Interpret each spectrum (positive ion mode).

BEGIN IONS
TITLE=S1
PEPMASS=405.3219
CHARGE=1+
79.0542 2
81.0698 5 C6H9+
85.0647 1
86.0963 20 C5H12N+
91.0538 1
93.0698 3 C7H9+
95.0489 1
95.0853 3 C7H11+
105.0696 2
107.0853 3 C8H11+
109.1010 2
111.0914 1
119.0852 2
121.1009 2
123.1165 1
128.1179 14 C6H14N3+
129.1019 3 C6H13N2O+
131.0852 1
133.1009 2
135.0803 1
135.1165 2 C10H15+
145.1009 1
147.1163 1
149.1323 1
159.1163 2
169.1696 5 C10H21N2+
170.1536 46 C10H20NO+
177.1272 1
187.1800 2 C10H23N2O+
195.1489 2 C11H19N2O+
212.1753 37 C11H22N3O+
229.2018 18 C11H25N4O+
255.1809 3 C12H23N4O2+
369.2444 1
370.2120 1
405.3213 100 C23H41N4O2+ precursor
END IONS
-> C23H41N4O2+; most likely C23H40N4O2 as [M+H]+. No structure assigned. Confidence 0.86. Retention time: 554 s.

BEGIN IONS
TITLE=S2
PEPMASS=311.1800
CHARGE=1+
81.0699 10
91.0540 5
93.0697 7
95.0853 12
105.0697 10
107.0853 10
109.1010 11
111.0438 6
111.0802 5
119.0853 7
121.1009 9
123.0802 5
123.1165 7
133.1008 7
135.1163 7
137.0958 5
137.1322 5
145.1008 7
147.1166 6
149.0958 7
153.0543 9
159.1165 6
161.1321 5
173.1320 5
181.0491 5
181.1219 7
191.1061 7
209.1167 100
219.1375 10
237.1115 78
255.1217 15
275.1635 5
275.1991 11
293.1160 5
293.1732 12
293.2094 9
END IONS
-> By mass alone: 149.0958 C10H13O+, 137.1322 C10H17+, 135.1163 C10H15+, 123.1165 C9H15+, 119.0853 C9H11+, 111.0438 C6H7O2+, 109.1010 C8H13+, 107.0853 C8H11+, 105.0697 C8H9+, 95.0853 C7H11+, 93.0697 C7H9+, 81.0699 C6H9+. Retention time: 557 s.

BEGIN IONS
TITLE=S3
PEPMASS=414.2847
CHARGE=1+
81.0698 8 C6H9+
83.0491 6 C5H7O+
93.0697 7 C7H9+
95.0853 11 C7H11+
101.0595 8 C5H9O2+
105.0696 8 C8H9+
107.0489 17 C7H7O+
107.0853 9 C8H11+
109.0646 4 C7H9O+
109.1010 8 C8H13+
119.0701 6 C5H11O3+
119.0852 7 C9H11+
121.1009 8
123.0802 4 C8H11O+
123.1165 6 C9H15+
133.1010 7
135.1165 5 C10H15+
145.1008 6
147.1164 6
149.0595 16 C9H9O2+
159.1165 6
163.1114 13 C11H15O+
173.1317 4 C13H17+
219.1740 15 C15H23O+
267.1219 100
285.1322 51 C14H21O6+
301.2152 4 C20H29O2+
315.2310 5 C21H31O2+
323.1847 21
333.2420 6 C21H33O3+
341.1955 12 C18H29O6+
343.2256 5 C22H31O3+
347.1862 5
361.2357 10 C22H33O4+
379.1919 6
379.2502 8
END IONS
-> Composition C22H40NO6+; not identified further. Confidence 0.99. Retention time: 559 s.

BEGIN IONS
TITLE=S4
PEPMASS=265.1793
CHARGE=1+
81.0699 20 C6H9+
93.0697 17 C7H9+
95.0853 27 C7H11+
105.0696 15 C8H9+
107.0853 22 C8H11+
109.1010 22 C8H13+
119.0852 22 C9H11+
121.1009 19
123.0801 12 C8H11O+
123.1165 13 C9H15+
131.0852 14 C10H11+
133.1008 21
135.1165 14 C10H15+
145.1008 30
147.1164 14
149.0959 14 C10H13O+
159.1165 27
161.1322 11 C12H17+
163.1114 15 C11H15O+
173.1320 18 C13H17+
179.1064 13 C11H15O2+
187.1115 14 C13H15O+
187.1477 18 C14H19+
189.1270 19 C13H17O+
191.1060 14 C12H15O2+
201.1633 24 C15H21+
205.1217 11 C13H17O2+
211.1477 14 C16H19+
219.1739 54 C15H23O+
223.1113 78
229.1583 45 C16H21O+
233.1531 13 C15H21O2+
247.1315 17
247.1687 100 C16H23O2+
247.2329 12
265.1800 29 C16H25O3+ precursor
END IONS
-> C16H25O3+; most likely C16H24O3 as [M+H]+. No structure assigned. Confidence 0.88. Retention time: 560 s.

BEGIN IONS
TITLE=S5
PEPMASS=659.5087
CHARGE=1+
79.0542 36 C6H7+
81.0698 89 C6H9+
83.0854 18 C6H11+
91.0540 23 C7H7+
93.0697 47 C7H9+
95.0853 100 C7H11+
97.0646 17 C6H9O+
97.1010 16 C7H13+
105.0696 60 C8H9+
107.0853 43 C8H11+
109.1009 59 C8H13+
119.0852 34 C9H11+
121.1008 87
123.0802 17 C8H11O+
123.1165 30 C9H15+
125.0595 19 C7H9O2+
131.0852 32 C10H11+
133.1008 41
135.1164 69 C10H15+
145.1008 40
147.1165 38
149.1322 42 C11H17+
151.0750 16 C9H11O2+
157.0857 25 C8H13O3+
159.1165 24
161.1321 27 C12H17+
163.1478 24 C12H19+
171.1160 22 C13H15+
173.1321 17 C13H17+
175.1476 23 C13H19+
185.1319 18 C14H17+
189.1631 19 C14H21+
369.3507 38
387.3611 30
519.4183 24
551.4448 20
END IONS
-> Ion formula probably C37H71O9+. This ion alone may not settle the call. Confidence 0.68. Retention time: 561 s.

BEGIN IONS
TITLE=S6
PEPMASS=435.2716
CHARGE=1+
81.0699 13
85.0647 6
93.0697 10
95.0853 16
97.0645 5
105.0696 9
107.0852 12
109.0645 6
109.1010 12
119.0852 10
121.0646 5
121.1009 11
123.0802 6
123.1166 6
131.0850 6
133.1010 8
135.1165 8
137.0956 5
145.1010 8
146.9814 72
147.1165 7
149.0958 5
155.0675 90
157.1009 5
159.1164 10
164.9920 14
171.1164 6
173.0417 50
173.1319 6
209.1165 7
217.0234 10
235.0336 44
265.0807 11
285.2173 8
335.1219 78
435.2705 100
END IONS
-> By mass alone: 173.1319 C13H17+, 171.1164 C13H15+, 157.1009 C12H13+, 149.0958 C10H13O+, 137.0956 C9H13O+, 135.1165 C10H15+, 131.0850 C10H11+, 123.1166 C9H15+, 123.0802 C8H11O+, 121.0646 C8H9O+, 119.0852 C9H11+, 109.1010 C8H13+, 109.0645 C7H9O+, 107.0852 C8H11+, 105.0696 C8H9+, 97.0645 C6H9O+, 95.0853 C7H11+, 93.0697 C7H9+, 85.0647 C5H9O+, 81.0699 C6H9+. Retention time: 562 s.

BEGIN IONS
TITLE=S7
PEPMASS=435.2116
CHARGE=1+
81.0699 15 C6H9+
85.0648 9 C5H9O+
93.0697 14 C7H9+
95.0489 9 C6H7O+
95.0853 25 C7H11+
97.0647 8 C6H9O+
99.0437 9 C5H7O2+
105.0697 11 C8H9+
107.0854 17 C8H11+
109.0646 12 C7H9O+
109.1010 20 C8H13+
111.0802 8 C7H11O+
119.0853 13 C9H11+
121.1009 16
123.0801 12 C8H11O+
123.1165 10 C9H15+
125.0959 9 C8H13O+
131.0851 9 C10H11+
133.1008 14
135.0803 9 C9H11O+
135.1164 10 C10H15+
145.1008 12
146.9815 27 C2H5NaO4P+
147.1165 11
149.0959 9 C10H13O+
155.0676 30 C6H12NaO3+
157.1010 8 C12H13+
159.1167 13
161.0957 8 C11H13O+
173.1319 9 C13H17+
185.1320 8 C14H17+
235.0336 15 C6H13NaO6P+
335.1222 29 C12H25NaO7P+
399.2529 8
417.2612 10
435.2124 100 C18H37NaO8P+ precursor
END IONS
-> Tentatively bis(2-butoxyethyl) 2-(4-oxobutoxy)ethyl phosphate, CCCCOCCOP(=O)(OCCOCCCC)OCCOCCCC=O or a related isomer (C18H37O8P, [M+Na]+). Class: Organic phosphoric acids and derivatives. This scan alone may not settle the call. Confidence 0.51. Retention time: 563 s.
Candidates for C18H37O8P [M+Na]+, with the chance of each: bis(2-butoxyethyl) 2-(4-oxobutoxy)ethyl phosphate, CCCCOCCOP(=O)(OCCOCCCC)OCCOCCCC=O, p=35% | none of these, p=65%

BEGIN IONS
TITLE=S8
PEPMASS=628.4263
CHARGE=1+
79.0542 3
81.0699 7 C6H9+
85.0647 2
91.0539 2
93.0697 4 C7H9+
95.0853 7 C7H11+
96.0888 1
97.0647 5 C6H9O+
103.0752 14 C5H11O2+
105.0697 4
107.0853 4
109.1010 4
115.0751 16 C6H11O2+
117.0907 7 C6H13O2+
119.0853 3
121.1008 5
123.1166 2
131.0700 100 C6H11O3+
133.1008 4
135.1166 4 C10H15+
136.1199 2
145.1008 4
147.1166 3
149.1323 2
159.1167 2
161.1322 2
171.1166 2
173.1322 2
175.1326 3
185.1319 2
189.1117 5 C9H17O4+
247.1534 2
447.3448 3
520.4226 4
538.4313 2
628.4206 2 C30H62NO12+ precursor
END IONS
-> C30H62NO12+; most likely C30H58O12 as [M+NH4]+. No structure assigned. Confidence 0.74. Retention time: 564 s.

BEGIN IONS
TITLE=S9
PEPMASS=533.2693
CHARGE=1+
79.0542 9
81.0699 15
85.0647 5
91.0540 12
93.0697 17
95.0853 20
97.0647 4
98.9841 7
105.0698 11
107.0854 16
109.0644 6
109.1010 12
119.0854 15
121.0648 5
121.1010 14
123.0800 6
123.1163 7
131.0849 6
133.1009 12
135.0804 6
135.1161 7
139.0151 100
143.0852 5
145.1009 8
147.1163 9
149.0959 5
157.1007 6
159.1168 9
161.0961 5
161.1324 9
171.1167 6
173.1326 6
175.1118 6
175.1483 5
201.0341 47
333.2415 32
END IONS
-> By mass alone: 173.1326 C13H17+, 171.1167 C13H15+, 161.1324 C12H17+, 157.1007 C12H13+, 135.1161 C10H15+, 135.0804 C9H11O+, 131.0849 C10H11+, 123.1163 C9H15+, 123.0800 C8H11O+, 119.0854 C9H11+, 109.1010 C8H13+, 109.0644 C7H9O+, 107.0854 C8H11+, 105.0698 C8H9+, 95.0853 C7H11+, 93.0697 C7H9+, 91.0540 C7H7+, 81.0699 C6H9+, 79.0542 C6H7+. Ranked ion formulas (unconfirmed): C26H46O7PS+, score 0.11. Retention time: 564 s.

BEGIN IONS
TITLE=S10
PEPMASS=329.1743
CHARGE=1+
81.0699 24 C6H9+
83.0855 10 C6H11+
91.0541 8 C7H7+
93.0697 18 C7H9+
95.0853 28 C7H11+
98.9840 68
105.0696 16 C8H9+
107.0853 23 C8H11+
109.0646 7 C7H9O+
109.1010 25 C8H13+
119.0853 16 C9H11+
121.1009 19
123.1166 16 C9H15+
131.0852 10 C10H11+
133.1009 14
135.0804 8 C9H11O+
135.1164 13 C10H15+
137.1323 7 C10H17+
145.1009 13
147.1165 16
149.1324 9 C11H17+
157.1010 8 C12H13+
159.1163 10
173.0959 8 C12H13O+
174.9919 8
201.0908 8 C13H13O2+
265.1578 9 C19H21O+
269.1522 12 C18H21O2+
283.1690 18 C19H23O2+
283.2076 29
293.1526 15 C20H21O2+
294.2130 10
311.1634 59 C20H23O3+
311.2024 93
311.2384 13
329.1736 100 C20H25O4+ precursor
END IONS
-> Composition C20H25O4+; not identified further. Confidence 0.98. Retention time: 565 s.

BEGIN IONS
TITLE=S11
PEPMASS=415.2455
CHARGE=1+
81.0699 17 C6H9+
83.0855 32 C6H11+
85.0646 8 C5H9O+
93.0697 13 C7H9+
95.0854 22 C7H11+
98.9840 27 H4O4P+
101.0959 35 C6H13O+
105.0698 13 C8H9+
107.0853 17 C8H11+
109.0646 8 C7H9O+
109.1009 20 C8H13+
119.0853 13 C9H11+
121.1009 16
123.0800 8 C8H11O+
123.1166 11 C9H15+
124.9996 52 C2H6O4P+
131.0852 9 C10H11+
133.1009 15
135.0803 8 C9H11O+
135.1166 11 C10H15+
143.0101 31 C2H8O5P+
145.1010 12
147.1165 12
149.0962 8 C10H13O+
157.1009 8 C12H13+
159.1165 10
171.1163 8 C13H15+
199.0726 100 C6H16O5P+
215.0678 9 C6H16O6P+
225.0889 19 C8H18O5P+
243.0990 16 C8H20O6P+
299.1605 36 C12H28O6P+
315.1566 15 C12H28O7P+
379.2283 10
397.2374 17
415.2477 50 C18H40O8P+ precursor
END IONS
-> [M+H]+ of C18H39O8P; probably bis(2-butoxyethyl) 2-(3-hydroxybutoxy)ethyl phosphate, CCCCOCCOP(=O)(OCCOCCCC)OCCOCCC(C)O or a near isomer. Class: Organic phosphoric acids and derivatives. Confidence 0.79. Retention time: 565 s.

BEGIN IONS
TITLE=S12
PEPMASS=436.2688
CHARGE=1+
81.0714 7
93.0714 6
95.0870 13
105.0715 6
107.0871 10
109.0664 5
109.1027 12
119.0872 8
121.1028 14
123.1184 6
131.0872 5
133.1029 8
135.1184 8
145.1009 8
147.1185 10
149.1322 5 C11H17+
157.1007 5 C12H13+
159.1165 8
161.1319 8 C12H17+
171.1164 5 C13H15+
173.1319 7 C13H17+
175.1476 6 C13H19+
193.1216 6 C12H17O2+
219.1375 7 C14H19O2+
273.1475 6 C17H21O3+
281.2250 11 C21H29+
309.2200 24 C22H29O+
327.2309 56 C22H31O2+
337.2159 12 C23H29O2+
355.2261 100 C23H31O3+
365.2084 6
373.2366 54 C23H33O4+
383.2204 14 C24H31O4+
383.2588 8
401.2304 98 C24H33O5+
419.2419 15 C24H35O6+
END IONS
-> Tentatively CC(C)C1=CC23CCC4C(C)(C(=O)O)CCCC4(C)C2CC1C(C(=O)O)C3C(=O)O or a related isomer (C24H34O6, [M+NH4]+). Confidence 0.51. Retention time: 567 s.
Candidates for C24H34O6 [M+NH4]+, with the chance of each: CC(C)C1=CC23CCC4C(C)(C(=O)O)CCCC4(C)C2CC1C(C(=O)O)C3C(=O)O, p=36% | CC(C)C1=CC23CCC4C(C)(C(=O)O)CCCC4(C)C2CC1C(OC=O)C3C(=O)O, p=6% | CC(C)C12C=C3C(CC4C(C)(C(=O)O)CCCC4(C)C3CC1)C(C(=O)O)C2C(=O)O, p=4% | none of these, p=54%

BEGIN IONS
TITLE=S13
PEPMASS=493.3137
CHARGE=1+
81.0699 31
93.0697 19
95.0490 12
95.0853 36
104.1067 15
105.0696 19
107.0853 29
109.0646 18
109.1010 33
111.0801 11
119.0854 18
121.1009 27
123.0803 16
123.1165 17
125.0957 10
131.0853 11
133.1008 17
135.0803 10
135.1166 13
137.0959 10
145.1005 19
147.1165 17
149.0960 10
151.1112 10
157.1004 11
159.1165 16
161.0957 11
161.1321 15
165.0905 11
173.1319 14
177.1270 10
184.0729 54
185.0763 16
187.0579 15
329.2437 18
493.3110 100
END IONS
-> By mass alone: 173.1319 C13H17+, 161.1321 C12H17+, 157.1004 C12H13+, 151.1112 C10H15O+, 149.0960 C10H13O+, 137.0959 C9H13O+, 135.1166 C10H15+, 135.0803 C9H11O+, 131.0853 C10H11+, 125.0957 C8H13O+, 123.1165 C9H15+, 123.0803 C8H11O+, 119.0854 C9H11+, 111.0801 C7H11O+, 109.1010 C8H13+, 109.0646 C7H9O+, 107.0853 C8H11+, 105.0696 C8H9+, 104.1067 C5H14NO+, 95.0853 C7H11+, 95.0490 C6H7O+, 93.0697 C7H9+, 81.0699 C6H9+. Retention time: 570 s.

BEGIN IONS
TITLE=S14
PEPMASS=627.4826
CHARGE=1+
79.0542 32 C6H7+
81.0699 87 C6H9+
83.0854 22 C6H11+
91.0539 21 C7H7+
93.0696 46 C7H9+
95.0853 100 C7H11+
97.0646 16 C6H9O+
105.0696 52 C8H9+
107.0852 40 C8H11+
109.1010 62 C8H13+
119.0853 36 C9H11+
121.1009 87
123.0803 15 C8H11O+
123.1165 35 C9H15+
125.0593 19 C7H9O2+
131.0852 33 C10H11+
133.1008 42
135.1165 73 C10H15+
145.1009 36
147.1165 40
149.1322 41 C11H17+
151.0748 18 C9H11O2+
159.1164 28
161.1321 32 C12H17+
163.1477 23 C12H19+
171.1163 24 C13H15+
173.1322 19 C13H17+
175.1476 25 C13H19+
185.1321 18 C14H17+
189.1631 19 C14H21+
369.3513 38
387.3610 30 C27H47O+
413.3763 16
519.4188 39
537.4284 34 C36H57O3+
555.4386 15 C36H59O4+
END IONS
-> C36H67O8+; most likely C36H66O8 as [M+H]+. No structure assigned. Confidence 0.84. Retention time: 570 s.

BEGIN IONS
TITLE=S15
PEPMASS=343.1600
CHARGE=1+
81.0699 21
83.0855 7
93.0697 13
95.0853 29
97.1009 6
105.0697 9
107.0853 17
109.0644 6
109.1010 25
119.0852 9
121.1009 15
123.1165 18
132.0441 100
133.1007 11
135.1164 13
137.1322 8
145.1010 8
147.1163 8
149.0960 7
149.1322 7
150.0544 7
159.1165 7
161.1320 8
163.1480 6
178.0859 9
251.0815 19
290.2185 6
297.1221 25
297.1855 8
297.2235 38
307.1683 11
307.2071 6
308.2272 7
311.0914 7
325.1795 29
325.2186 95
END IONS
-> By mass alone: 137.1322 C10H17+, 135.1164 C10H15+, 123.1165 C9H15+, 119.0852 C9H11+, 109.1010 C8H13+, 109.0644 C7H9O+, 107.0853 C8H11+, 105.0697 C8H9+, 97.1009 C7H13+, 95.0853 C7H11+, 93.0697 C7H9+, 83.0855 C6H11+, 81.0699 C6H9+. Retention time: 571 s.

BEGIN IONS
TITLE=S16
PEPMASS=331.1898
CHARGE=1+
81.0698 19 C6H9+
85.0648 11 C5H9O+
93.0697 16 C7H9+
95.0853 26 C7H11+
105.0696 14 C8H9+
107.0852 21 C8H11+
109.0646 10 C7H9O+
109.1009 28 C8H13+
119.0853 17 C9H11+
121.1009 15
123.1165 12 C9H15+
131.0852 10 C10H11+
133.1008 16
135.0802 9 C9H11O+
135.1165 10 C10H15+
143.0853 10 C11H11+
145.1008 14
147.1166 11
157.1008 11 C12H13+
159.1166 13
161.0959 9 C11H13O+
171.1162 12 C13H15+
173.1319 9 C13H17+
175.1113 9 C12H15O+
197.1321 10 C15H17+
203.1060 12 C13H15O2+
253.1576 9 C18H21O+
267.1736 15 C19H23O+
271.1682 11 C18H23O2+
275.0887 10
285.1844 25 C19H25O2+
285.2231 20
295.1687 18 C20H23O2+
313.1789 40 C20H25O3+
313.2174 55
331.1887 100 C20H27O4+ precursor
END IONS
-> Composition C20H27O4+; not identified further. Confidence 0.99. Retention time: 571 s.
